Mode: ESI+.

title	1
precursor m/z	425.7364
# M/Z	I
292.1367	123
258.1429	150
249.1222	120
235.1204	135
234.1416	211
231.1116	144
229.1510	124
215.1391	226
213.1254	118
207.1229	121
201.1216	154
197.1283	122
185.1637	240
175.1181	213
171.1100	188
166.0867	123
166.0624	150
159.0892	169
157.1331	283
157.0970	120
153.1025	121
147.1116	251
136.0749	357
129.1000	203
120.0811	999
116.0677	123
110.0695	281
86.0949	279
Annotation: By mass alone: 157.1331 C8H17N2O+, 147.1116 C6H15N2O2+, 120.0811 C8H10N+. It comes off at 1.9 min.

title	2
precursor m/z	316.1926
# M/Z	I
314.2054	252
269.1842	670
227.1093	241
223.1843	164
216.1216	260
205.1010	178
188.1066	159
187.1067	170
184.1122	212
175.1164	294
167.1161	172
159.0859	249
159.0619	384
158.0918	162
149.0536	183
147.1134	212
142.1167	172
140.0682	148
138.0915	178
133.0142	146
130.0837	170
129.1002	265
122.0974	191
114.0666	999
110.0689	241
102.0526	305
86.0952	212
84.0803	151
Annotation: By mass alone: 138.0915 C8H12NO+, 86.0952 C5H12N+, 84.0803 C5H10N+. It comes off at 1.6 min.

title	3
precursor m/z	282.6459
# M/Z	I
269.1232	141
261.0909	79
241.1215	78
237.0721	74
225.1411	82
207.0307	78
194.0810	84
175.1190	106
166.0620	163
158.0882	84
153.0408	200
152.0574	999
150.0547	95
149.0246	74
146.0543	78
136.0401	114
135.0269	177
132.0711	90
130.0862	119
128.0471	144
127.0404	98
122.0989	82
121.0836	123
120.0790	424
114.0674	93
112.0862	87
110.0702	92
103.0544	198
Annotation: Unknown. It comes off at 0.5 min.

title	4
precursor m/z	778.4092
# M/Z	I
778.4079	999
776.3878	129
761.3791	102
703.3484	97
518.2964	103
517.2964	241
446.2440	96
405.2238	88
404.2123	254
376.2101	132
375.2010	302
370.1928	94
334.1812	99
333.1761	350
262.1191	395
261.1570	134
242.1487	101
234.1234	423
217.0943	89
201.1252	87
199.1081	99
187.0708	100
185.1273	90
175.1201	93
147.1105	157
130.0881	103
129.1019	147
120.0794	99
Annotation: Losses from the precursor: NH3 to 761.3791. By mass alone: 129.1019 C6H13N2O+, 120.0794 C8H10N+. It comes off at 1.8 min.

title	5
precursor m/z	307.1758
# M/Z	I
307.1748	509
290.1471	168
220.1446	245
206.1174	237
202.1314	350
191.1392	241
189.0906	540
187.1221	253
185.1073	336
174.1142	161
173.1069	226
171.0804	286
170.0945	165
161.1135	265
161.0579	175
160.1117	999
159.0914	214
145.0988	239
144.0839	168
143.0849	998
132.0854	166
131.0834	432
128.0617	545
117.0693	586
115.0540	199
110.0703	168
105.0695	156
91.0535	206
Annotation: Likely formula C15H22N4O3 ([M+H]+, ion C15H23N4O3+). It comes off at 1.8 min.
Annotated peaks: 307.1748 = precursor; 290.1471 = C15H20N3O3+ (NH3 lost); 206.1174 = C12H16NO2+ (C3H7N3O lost); 189.0906 = C12H13O2+ (C3H10N4O lost); 187.1221 = C12H15N2+ (C3H8N2O3 lost); 185.1073 = C12H13N2+ (C3H10N2O3 lost); 174.1142 = C11H14N2+•; 173.1069 = C11H13N2+ (C4H10N2O3 lost); 171.0804 = C12H11O+ (C3H12N4O2 lost); 161.0579 = C8H7N3O+•; 160.1117 = C11H14N+ (C4H9N3O3 lost); 159.0914 = C10H11N2+ (C5H12N2O3 lost); 143.0849 = C11H11+ (C4H12N4O3 lost); 128.0617 = C10H8+•; 117.0693 = C9H9+ (C6H14N4O3 lost); 115.0540 = C9H7+ (C6H16N4O3 lost); 110.0703 = C5H8N3+ (C10H15NO3 lost); 105.0695 = C8H9+; 91.0535 = C7H7+

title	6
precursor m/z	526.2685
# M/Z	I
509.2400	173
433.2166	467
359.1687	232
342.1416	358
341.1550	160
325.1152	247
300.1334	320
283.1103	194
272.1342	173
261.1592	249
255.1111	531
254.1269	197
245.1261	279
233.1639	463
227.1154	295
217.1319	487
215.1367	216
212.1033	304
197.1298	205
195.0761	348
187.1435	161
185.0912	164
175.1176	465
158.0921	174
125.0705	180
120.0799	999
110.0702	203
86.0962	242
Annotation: Losses from the precursor: NH3 to 509.2400. By mass alone: 125.0705 C6H9N2O+, 120.0799 C8H10N+, 110.0702 C5H8N3+, 86.0962 C5H12N+. Candidate ion formulas, none certain: C24H40N5O6S+ (96% of fragment height). It comes off at 2.0 min.

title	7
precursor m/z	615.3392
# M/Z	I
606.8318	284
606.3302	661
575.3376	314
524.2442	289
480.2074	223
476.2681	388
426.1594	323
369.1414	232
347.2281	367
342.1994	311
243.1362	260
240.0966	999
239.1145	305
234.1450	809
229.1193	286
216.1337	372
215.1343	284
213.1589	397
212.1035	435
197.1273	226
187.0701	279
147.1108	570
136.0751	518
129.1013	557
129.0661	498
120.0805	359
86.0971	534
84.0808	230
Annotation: By mass alone: 136.0751 C8H10NO+, 120.0805 C8H10N+, 84.0808 C5H10N+. It comes off at 1.9 min.

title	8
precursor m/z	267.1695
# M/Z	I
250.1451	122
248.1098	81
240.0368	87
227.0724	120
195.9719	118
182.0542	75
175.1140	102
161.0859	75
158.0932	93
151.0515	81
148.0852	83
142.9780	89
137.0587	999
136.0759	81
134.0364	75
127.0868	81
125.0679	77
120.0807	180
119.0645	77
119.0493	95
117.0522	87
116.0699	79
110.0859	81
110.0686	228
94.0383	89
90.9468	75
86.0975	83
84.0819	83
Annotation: Likely formula C14H22N2O3 ([M+H]+, ion C14H23N2O3+). It comes off at 1.3 min.
Annotated peaks: 137.0587 = C8H9O2+ (C6H14N2O lost); 136.0759 = C8H10NO+ (C6H13NO2 lost); 127.0868 = C6H11N2O+ (C8H12O2 lost); 120.0807 = C8H10N+ (C6H13NO3 lost); 119.0493 = C8H7O+ (C6H16N2O2 lost); 116.0699 = C5H10NO2+ (C9H13NO lost)

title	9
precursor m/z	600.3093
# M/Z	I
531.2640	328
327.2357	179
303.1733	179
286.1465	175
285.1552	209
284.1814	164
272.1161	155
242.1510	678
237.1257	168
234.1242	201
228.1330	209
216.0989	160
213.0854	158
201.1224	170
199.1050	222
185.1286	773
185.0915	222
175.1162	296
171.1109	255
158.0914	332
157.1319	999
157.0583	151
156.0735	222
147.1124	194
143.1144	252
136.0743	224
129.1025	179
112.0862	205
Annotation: By mass alone: 158.0914 C6H12N3O2+, 129.1025 C6H13N2O+, 112.0862 C5H10N3+. It comes off at 1.8 min.

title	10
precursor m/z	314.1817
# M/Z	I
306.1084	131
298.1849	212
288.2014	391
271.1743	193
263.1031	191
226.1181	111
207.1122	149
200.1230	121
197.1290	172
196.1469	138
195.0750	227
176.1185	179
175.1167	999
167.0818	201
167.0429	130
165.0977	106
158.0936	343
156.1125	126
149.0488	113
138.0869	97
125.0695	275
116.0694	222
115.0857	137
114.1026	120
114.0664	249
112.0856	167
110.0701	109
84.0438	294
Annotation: Losses from the precursor: HNCO to 271.1743. By mass alone: 116.0694 C5H10NO2+, 115.0857 C5H11N2O+, 112.0856 C5H10N3+, 110.0701 C5H8N3+, 84.0438 C4H6NO+. It comes off at 0.9 min.

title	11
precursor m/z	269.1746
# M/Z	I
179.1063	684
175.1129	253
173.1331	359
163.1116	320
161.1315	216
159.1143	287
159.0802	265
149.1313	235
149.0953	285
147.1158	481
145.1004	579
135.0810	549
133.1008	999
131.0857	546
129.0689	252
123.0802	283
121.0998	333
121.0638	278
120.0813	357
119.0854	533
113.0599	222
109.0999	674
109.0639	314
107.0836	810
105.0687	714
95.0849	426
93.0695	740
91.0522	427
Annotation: By mass alone: 163.1116 C11H15O+, 161.1315 C12H17+, 149.1313 C11H17+, 147.1158 C11H15+, 133.1008 C10H13+, 123.0802 C8H11O+, 121.0998 C9H13+, 119.0854 C9H11+, 113.0599 C6H9O2+, 109.0999 C8H13+, 105.0687 C8H9+, 95.0849 C7H11+, 93.0695 C7H9+. It comes off at 1.9 min.

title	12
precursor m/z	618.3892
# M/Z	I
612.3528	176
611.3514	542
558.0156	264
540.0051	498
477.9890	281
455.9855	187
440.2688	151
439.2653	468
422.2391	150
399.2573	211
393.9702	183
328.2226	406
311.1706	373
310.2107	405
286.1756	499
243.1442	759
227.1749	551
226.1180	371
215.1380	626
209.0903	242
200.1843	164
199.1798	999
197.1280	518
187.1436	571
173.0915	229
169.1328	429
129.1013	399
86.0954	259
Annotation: By mass alone: 86.0954 C5H12N+. It comes off at 2.0 min.

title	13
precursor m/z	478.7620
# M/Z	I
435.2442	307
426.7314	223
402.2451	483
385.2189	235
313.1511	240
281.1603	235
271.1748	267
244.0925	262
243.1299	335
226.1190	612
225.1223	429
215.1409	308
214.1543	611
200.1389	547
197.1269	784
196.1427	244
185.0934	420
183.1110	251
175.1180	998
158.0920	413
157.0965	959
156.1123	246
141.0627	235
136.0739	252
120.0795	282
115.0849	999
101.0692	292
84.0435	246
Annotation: By mass alone: 120.0795 C8H10N+, 84.0435 C4H6NO+. It comes off at 1.8 min.

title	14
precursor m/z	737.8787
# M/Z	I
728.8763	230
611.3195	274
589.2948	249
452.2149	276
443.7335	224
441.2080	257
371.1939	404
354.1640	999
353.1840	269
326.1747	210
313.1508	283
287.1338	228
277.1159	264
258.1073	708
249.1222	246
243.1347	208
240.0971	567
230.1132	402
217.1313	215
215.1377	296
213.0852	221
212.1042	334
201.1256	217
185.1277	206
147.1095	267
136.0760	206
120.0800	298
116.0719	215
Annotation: By mass alone: 120.0800 C8H10N+. It comes off at 1.9 min.

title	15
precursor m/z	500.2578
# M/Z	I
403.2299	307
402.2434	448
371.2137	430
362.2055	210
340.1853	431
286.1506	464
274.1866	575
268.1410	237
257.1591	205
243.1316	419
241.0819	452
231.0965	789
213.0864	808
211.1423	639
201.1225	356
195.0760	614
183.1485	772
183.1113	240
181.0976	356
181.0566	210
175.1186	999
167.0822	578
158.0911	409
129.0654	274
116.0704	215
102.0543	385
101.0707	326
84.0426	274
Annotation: Losses from the precursor: C5H7NO3 to 371.2137. By mass alone: 158.0911 C6H12N3O2+, 116.0704 C5H10NO2+, 102.0543 C4H8NO2+, 101.0707 C4H9N2O+. It comes off at 1.8 min.

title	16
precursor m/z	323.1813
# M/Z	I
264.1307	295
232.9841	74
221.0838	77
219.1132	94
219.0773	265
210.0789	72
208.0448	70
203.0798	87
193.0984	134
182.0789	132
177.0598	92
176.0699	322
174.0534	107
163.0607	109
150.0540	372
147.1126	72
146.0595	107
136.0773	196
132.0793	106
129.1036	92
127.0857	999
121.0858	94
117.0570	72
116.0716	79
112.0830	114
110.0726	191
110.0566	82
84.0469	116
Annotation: By mass alone: 132.0793 C9H10N+, 121.0858 C5H13O3+. It comes off at 0.7 min.

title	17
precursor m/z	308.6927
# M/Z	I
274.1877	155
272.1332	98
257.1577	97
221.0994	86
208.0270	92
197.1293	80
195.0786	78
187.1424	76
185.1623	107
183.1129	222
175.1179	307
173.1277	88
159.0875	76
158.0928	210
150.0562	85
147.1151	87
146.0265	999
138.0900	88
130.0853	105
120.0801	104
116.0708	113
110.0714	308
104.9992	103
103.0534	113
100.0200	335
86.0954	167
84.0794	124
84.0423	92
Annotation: By mass alone: 103.0534 C8H7+, 86.0954 C5H12N+, 84.0794 C5H10N+. It comes off at 1.7 min.

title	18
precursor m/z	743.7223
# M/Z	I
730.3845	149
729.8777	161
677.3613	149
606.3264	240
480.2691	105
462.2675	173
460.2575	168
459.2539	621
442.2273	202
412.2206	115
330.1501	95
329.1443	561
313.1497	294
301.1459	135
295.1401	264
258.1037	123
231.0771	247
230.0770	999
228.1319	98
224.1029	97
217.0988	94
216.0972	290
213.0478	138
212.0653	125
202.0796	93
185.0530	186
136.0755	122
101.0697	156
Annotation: By mass alone: 136.0755 C8H10NO+, 101.0697 C4H9N2O+. It comes off at 2.1 min.

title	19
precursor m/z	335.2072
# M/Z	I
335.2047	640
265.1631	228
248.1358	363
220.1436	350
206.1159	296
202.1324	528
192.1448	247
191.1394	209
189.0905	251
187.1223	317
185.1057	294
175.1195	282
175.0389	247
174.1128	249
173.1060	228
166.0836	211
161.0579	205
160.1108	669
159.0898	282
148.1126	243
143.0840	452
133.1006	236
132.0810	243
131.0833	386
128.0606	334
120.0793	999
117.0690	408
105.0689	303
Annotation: By mass alone: 173.1060 C11H13N2+, 160.1108 C11H14N+, 143.0840 C11H11+, 133.1006 C10H13+, 132.0810 C9H10N+, 120.0793 C8H10N+, 117.0690 C9H9+, 105.0689 C8H9+. Candidate ion formulas, none certain: C17H27N4O3+ (77% of fragment height). It comes off at 2.0 min.

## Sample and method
Sample origin: Mus musculus
Acquired on: impact
This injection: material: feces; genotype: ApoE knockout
Project: ApoE-Knockout Mice Hypoxia Antibiotics
